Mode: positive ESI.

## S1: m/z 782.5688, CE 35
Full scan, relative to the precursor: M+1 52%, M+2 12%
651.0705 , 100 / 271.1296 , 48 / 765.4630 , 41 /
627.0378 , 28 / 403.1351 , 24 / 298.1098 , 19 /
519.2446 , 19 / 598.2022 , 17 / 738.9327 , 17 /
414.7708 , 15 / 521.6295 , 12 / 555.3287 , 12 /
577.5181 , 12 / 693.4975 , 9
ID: Ion formula probably C44H81NO8P+. Much of the strong signal is not assigned to this ion. RT = 3726 s

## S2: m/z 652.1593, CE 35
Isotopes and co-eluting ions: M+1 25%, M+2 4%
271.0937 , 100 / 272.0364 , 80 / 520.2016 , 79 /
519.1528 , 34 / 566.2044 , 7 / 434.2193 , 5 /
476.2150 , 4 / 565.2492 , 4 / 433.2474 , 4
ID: The ion is C29H31O17+. The selected precursor is its M+1 isotope peak. RT = 2982 s

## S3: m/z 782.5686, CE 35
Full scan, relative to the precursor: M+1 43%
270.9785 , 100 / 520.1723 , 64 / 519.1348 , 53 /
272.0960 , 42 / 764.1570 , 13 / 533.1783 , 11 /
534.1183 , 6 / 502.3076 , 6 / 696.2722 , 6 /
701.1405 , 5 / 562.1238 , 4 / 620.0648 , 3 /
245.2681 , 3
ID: Ion formula probably C44H81NO8P+. RT = 3612 s

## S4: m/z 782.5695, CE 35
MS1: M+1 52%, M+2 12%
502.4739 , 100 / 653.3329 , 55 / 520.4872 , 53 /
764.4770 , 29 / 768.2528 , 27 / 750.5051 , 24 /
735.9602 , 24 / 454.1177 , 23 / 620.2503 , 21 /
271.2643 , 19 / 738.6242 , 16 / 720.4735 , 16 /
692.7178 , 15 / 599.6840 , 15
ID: A weak lead: PC 36:4, C44H80NO8P, [M+H]+. Much of the strong signal is not assigned to this ion. RT = 3804 s

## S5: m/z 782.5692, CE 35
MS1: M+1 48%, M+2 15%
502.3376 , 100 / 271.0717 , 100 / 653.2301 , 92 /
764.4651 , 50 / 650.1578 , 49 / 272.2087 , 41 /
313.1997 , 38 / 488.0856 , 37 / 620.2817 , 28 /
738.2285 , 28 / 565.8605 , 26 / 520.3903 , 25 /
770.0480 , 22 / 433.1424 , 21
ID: Ion formula probably C44H81NO8P+. Much of the strong signal is not assigned to this ion. RT = 3764 s

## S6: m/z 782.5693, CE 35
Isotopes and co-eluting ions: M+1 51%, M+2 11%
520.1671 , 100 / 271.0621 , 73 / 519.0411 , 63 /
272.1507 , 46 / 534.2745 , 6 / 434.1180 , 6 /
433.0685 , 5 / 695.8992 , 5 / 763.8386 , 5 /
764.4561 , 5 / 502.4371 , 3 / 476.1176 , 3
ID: Ion formula probably C44H81NO8P+. Much of the strong signal is not assigned to this ion. RT = 3569 s

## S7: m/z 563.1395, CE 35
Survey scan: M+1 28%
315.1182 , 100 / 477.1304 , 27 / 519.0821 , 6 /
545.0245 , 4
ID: Ion formula probably C26H27O14+. RT = 3327 s.
Peak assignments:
- 315.1182: C25H15+

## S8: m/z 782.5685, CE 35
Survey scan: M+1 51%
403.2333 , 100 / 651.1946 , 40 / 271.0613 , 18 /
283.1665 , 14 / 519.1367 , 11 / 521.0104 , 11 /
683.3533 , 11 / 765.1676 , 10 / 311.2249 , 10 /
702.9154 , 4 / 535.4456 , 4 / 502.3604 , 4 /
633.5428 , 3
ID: Ion formula probably C44H81NO8P+. RT = 3650 s

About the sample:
Listed for the study as a whole: Petroselinum crispum, blank sample
Mass spectrometer: LTQ-FT (Thermo Fisher Scientific)
This injection: cultivar: Paramount; treatment: greenhouse grown, 34S labeled; tissue: shoot
Data set: LC-MS analysis of parsley
